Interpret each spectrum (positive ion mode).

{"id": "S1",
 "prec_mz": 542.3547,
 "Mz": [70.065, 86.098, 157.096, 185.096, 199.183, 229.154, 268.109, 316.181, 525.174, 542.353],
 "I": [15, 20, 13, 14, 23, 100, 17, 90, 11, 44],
 "assignment": ["C4H8N+", "C5H12N+", "", "C13H13O+", "", "C11H21N2O3+", "C15H14N3O2+", "C9H26N5O7+", "", "C26H48N5O7+ precursor"]}
Tentative composition C26H48N5O7+. (p = 0.59). Retention 13.2 min.
Structure candidates for C26H47N5O7 [M+H]+, most likely first: 0.11 CCC(C)C(N)C(=O)NC(C(=O)N1CCCC1C(=O)NC(CO)C(=O)NC(C(=O)O)C(C)CC)C(C)CC (in silico); 0.89 none of these

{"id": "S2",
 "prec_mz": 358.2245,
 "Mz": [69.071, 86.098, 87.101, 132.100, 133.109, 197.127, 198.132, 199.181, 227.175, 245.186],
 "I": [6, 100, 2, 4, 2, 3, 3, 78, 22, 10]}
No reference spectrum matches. No formula scored well. Low-mass fragments fit 86.098 C5H12N+, 69.071 C5H9+. Possible markers: 86.098 (leucine or isoleucine immonium). Retention 13.3 min.

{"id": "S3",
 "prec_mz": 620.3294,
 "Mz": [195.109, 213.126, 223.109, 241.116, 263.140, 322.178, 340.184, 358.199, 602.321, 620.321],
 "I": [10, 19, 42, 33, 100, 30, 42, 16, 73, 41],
 "assignment": ["C5H15N4O4+", "C13H15N3+•", "C11H15N2O3+", "", "C14H19N2O3+", "", "C11H26N5O7+", "", "C30H44N5O8+ (loss of H2O)", ""]}
Ion C30H46N5O9+, likely [M+H]+ of C30H45N5O9; structure open. (p = 0.71). Retention 13.2 min.

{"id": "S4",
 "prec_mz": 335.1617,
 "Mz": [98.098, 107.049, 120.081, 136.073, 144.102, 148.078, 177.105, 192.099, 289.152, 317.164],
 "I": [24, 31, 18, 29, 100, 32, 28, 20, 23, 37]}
Tentative composition C17H23N2O5+. This scan alone may not settle the call. Retention 13.2 min.

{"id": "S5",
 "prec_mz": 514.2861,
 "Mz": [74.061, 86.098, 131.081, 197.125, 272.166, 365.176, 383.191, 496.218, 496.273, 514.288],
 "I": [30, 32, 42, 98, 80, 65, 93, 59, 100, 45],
 "assignment": ["C3H8NO+", "", "C5H11N2O2+", "C5H17N4O4+", "C17H22NO2+", "C21H23N3O3+•", "C17H27N4O6+ (loss of C6H13NO2)", "", "C23H38N5O7+ (loss of H2O)", "C23H40N5O8+ precursor"]}
Tentative composition C23H40N5O8+. (p = 0.54). Retention 13.3 min.

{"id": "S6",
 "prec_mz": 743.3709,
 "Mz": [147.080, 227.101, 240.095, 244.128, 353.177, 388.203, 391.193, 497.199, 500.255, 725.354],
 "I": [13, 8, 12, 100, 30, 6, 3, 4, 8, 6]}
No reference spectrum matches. No formula scored well. Retention 13.4 min.

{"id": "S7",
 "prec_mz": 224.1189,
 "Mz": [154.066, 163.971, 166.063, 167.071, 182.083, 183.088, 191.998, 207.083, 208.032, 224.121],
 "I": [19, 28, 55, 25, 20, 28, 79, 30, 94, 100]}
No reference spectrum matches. No formula scored well. Retention 13.3 min.

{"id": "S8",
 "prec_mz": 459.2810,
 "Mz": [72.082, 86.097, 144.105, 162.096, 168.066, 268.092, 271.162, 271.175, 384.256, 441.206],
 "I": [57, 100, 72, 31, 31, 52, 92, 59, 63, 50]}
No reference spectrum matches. No formula scored well. Low-mass fragments fit 86.097 C5H12N+, 72.082 C4H10N+. Possible markers: 86.097 (leucine or isoleucine immonium). Retention 13.2 min.

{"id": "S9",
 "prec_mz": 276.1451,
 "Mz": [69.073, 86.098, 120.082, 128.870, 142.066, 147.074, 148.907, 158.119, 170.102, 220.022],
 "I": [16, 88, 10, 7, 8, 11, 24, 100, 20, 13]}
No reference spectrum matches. No formula scored well. Low-mass fragments fit 158.119 C8H16NO2+. Retention 13.2 min.

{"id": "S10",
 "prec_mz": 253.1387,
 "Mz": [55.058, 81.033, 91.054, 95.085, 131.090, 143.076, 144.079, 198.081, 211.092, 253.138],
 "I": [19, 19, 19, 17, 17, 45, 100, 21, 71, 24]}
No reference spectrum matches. No formula scored well. Neutral losses: C3H6 to 211.092. Low-mass fragments fit 95.085 C7H11+, 91.054 C7H7+. Possible markers: 91.054 (benzyl or tropylium). Retention 13.3 min.

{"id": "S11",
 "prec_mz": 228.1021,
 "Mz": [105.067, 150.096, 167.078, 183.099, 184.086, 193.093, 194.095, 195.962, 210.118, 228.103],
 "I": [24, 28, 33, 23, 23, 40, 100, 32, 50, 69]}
Tentative composition C14H14NO2+. Another ion of the same compound would help confirm this. Much of the strong signal is not assigned to this ion. Retention 13.2 min.

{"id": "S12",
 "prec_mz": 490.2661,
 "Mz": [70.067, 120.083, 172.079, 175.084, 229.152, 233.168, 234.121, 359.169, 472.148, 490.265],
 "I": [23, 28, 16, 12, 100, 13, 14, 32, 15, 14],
 "assignment": ["", "", "", "C5H11N4O3+", "", "", "", "C18H23N4O4+ (loss of C6H13NO2)", "", "C24H36N5O6+ precursor"]}
Tentative composition C24H36N5O6+. (p = 0.57). Retention 13.2 min.
Structure candidates for C24H35N5O6 [M+H]+, most likely first: 0.05 CCC(C)C(NC(=O)C1CCCN1C(=O)C(Cc1ccccc1)NC(=O)C(N)CC(N)=O)C(=O)O (in silico); 0.03 CC(C)CC(NC(=O)C1CCCN1C(=O)C(Cc1ccccc1)NC(=O)C(N)CC(N)=O)C(=O)O (in silico); 0.03 CCC(C)C(NC(=O)C1CCCN1C(=O)C(CC(N)=O)NC(=O)C(N)Cc1ccccc1)C(=O)O (in silico); 0.89 none of these

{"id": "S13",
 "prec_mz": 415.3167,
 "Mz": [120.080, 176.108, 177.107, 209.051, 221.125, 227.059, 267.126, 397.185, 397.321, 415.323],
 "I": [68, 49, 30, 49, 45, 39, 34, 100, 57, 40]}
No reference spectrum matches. No formula scored well. Low-mass fragments fit 120.080 C8H10N+. Possible markers: 120.080 (phenylalanine immonium). Retention 13.2 min.

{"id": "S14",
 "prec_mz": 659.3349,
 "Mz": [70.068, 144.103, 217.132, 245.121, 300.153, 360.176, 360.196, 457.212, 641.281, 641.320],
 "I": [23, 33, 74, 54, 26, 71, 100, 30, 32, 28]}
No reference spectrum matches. Formula candidates: C38H47N2O8+ (score 0.19, explains 76%). Low-mass fragments fit 144.103 C7H14NO2+. Retention 13.3 min.

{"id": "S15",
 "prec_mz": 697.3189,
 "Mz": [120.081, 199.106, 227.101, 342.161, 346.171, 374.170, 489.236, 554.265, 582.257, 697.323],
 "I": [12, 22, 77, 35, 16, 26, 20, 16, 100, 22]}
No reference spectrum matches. No formula scored well. Low-mass fragments fit 120.081 C8H10N+. Retention 13.1 min.

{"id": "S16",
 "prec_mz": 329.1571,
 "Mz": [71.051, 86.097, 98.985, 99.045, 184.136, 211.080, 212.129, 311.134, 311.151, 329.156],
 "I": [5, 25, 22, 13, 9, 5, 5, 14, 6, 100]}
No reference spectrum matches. No formula scored well. Low-mass fragments fit 99.045 C5H7O2+, 86.097 C5H12N+. Possible markers: 86.097 (leucine or isoleucine immonium). Retention 13.2 min.

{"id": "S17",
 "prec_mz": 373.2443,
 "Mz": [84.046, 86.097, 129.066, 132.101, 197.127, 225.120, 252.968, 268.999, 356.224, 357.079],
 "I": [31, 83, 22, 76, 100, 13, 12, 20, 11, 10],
 "assignment": ["C4H6NO+", "C5H12N+", "C5H9N2O2+", "C6H14NO2+", "C10H17N2O2+ (loss of C7H16N2O3)", "C6H17N4O5+ (loss of C11H16)", "", "", "", ""]}
Ion C17H33N4O5+, likely [M+H]+ of C17H32N4O5; structure open. (p = 0.78). Retention 13.3 min.

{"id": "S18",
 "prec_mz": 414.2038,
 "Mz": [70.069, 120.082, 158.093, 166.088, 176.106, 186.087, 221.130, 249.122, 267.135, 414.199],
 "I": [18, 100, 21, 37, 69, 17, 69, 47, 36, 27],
 "assignment": ["", "C8H10N+", "C6H12N3O2+", "", "C11H14NO+", "C7H12N3O3+", "C12H17N2O2+ (loss of C10H11NO3)", "C13H17N2O3+ (loss of C9H11NO2)", "C13H19N2O4+ (loss of C9H9NO)", "C22H28N3O5+ precursor"]}
[M+H]+ of C22H27N3O5; probably Phe-Thr-Phe, CC(O)C(NC(=O)C(N)Cc1ccccc1)C(=O)NC(Cc1ccccc1)C(=O)O or a near isomer. (p = 0.71). Retention 13.2 min.
Structure candidates for C22H27N3O5 [M+H]+, most likely first: 0.71 Phe-Thr-Phe, CC(O)C(NC(=O)C(N)Cc1ccccc1)C(=O)NC(Cc1ccccc1)C(=O)O; 0.29 none of these

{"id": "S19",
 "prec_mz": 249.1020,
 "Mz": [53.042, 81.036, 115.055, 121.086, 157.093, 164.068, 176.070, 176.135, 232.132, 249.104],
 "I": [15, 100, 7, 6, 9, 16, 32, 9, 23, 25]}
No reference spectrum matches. No formula scored well. Low-mass fragments fit 121.086 C5H13O3+, 115.055 C9H7+. Retention 13.3 min.

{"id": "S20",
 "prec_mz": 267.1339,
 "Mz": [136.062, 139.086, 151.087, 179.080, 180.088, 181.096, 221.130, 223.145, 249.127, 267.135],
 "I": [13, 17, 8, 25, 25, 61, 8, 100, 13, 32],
 "assignment": ["C7H8N2O+•", "C7H11N2O+ (loss of C6H8O3)", "C8H11N2O+ (loss of C5H8O3)", "C9H11N2O2+ (loss of C4H8O2)", "C9H12N2O2+•", "", "C12H17N2O2+ (loss of CH2O2)", "C12H19N2O2+ (loss of CO2)", "", "C13H19N2O4+ precursor"]}
Ion C13H19N2O4+, likely [M+H]+ of C13H18N2O4; structure open. (p = 0.88). Retention 13.1 min.

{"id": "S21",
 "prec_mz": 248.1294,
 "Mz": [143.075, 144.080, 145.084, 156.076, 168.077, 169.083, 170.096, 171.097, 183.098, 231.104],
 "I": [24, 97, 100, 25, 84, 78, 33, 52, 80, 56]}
Ion formula C14H19N2S+; adduct and structure open. The selected precursor is its M+1 isotope peak. Retention 13.2 min.

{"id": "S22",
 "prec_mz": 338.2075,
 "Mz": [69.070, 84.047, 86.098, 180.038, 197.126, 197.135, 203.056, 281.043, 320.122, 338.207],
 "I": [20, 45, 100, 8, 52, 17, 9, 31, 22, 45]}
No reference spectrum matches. No formula scored well. Low-mass fragments fit 86.098 C5H12N+, 69.070 C5H9+. Possible markers: 86.098 (leucine or isoleucine immonium). Retention 13.3 min.

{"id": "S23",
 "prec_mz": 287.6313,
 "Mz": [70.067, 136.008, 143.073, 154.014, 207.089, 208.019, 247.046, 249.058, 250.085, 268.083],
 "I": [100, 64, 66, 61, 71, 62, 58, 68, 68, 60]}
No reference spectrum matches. No formula scored well. Retention 13.3 min.

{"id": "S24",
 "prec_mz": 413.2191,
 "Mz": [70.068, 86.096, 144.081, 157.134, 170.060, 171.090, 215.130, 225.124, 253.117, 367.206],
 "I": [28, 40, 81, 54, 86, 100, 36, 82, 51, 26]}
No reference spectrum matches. Formula candidates: C22H29N4O4+ (score 0.09, explains 77%). Low-mass fragments fit 157.134 C8H17N2O+, 144.081 C10H10N+, 86.096 C5H12N+. Possible markers: 86.096 (leucine or isoleucine immonium). Retention 13.3 min.

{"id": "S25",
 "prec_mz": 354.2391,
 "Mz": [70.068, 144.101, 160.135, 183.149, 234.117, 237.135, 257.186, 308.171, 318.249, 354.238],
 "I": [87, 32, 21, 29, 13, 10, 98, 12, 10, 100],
 "assignment": ["", "C7H14NO2+", "", "C10H19N2O+ (loss of C8H13NO3)", "", "C13H19NO3+•", "C13H25N2O3+ (loss of C5H7NO)", "", "", "C18H32N3O4+ precursor"]}
Tentative composition C18H32N3O4+. (p = 0.56). Retention 13.2 min.

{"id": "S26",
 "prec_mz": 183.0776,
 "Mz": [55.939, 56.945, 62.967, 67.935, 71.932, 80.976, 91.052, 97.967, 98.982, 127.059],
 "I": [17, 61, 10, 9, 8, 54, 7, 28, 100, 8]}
Tentative composition C6H16O4P+. This spectrum alone may not be enough to confirm it. Much of the strong signal is not assigned to this ion. Retention 13.3 min.

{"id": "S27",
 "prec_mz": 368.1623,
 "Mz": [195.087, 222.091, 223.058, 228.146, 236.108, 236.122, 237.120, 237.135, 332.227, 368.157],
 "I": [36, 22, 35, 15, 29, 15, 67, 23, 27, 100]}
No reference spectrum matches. No formula scored well. Neutral losses: C5H8O4 to 236.122. Retention 13.2 min.

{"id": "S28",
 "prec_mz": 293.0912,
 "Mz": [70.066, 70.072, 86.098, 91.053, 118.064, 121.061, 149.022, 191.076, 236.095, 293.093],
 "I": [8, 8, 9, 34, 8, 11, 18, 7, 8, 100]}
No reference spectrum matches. Formula candidates: C17H13N2O3+ (score 0.73, explains 75%). If right, neutral C17H12N2O3, [M+H]+. Under C17H13N2O3+: main product ions: 149.022 C8H5O3+, 118.064 C8H8N+, 91.053 C7H7+. Retention 13.2 min.

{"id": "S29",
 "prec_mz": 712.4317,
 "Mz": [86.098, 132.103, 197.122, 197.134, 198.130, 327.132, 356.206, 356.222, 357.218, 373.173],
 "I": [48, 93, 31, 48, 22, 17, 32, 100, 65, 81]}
Tentative composition C34H59N6O10+. The selected precursor is its M+1 isotope peak. (p = 0.87). Retention 13.4 min.

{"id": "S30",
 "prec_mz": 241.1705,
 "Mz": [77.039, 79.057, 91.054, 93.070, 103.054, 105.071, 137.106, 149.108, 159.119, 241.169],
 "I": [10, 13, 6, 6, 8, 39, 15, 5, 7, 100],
 "assignment": ["C6H5+ (loss of C10H16N2)", "", "C7H7+ (loss of C9H14N2)", "C7H9+ (loss of C9H12N2)", "C8H7+ (loss of C8H14N2)", "C8H9+ (loss of C8H12N2)", "C8H13N2+ (loss of C8H8)", "C9H13N2+ (loss of C7H8)", "", "C16H21N2+ precursor"]}
Tentative composition C16H21N2+. (p = 0.83). Retention 13.3 min.

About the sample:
Source given for the study: vinegar
Acquired on: Agilent 5977B,  TripleTOF5600
This injection: material: commercial vinegar
Dataset: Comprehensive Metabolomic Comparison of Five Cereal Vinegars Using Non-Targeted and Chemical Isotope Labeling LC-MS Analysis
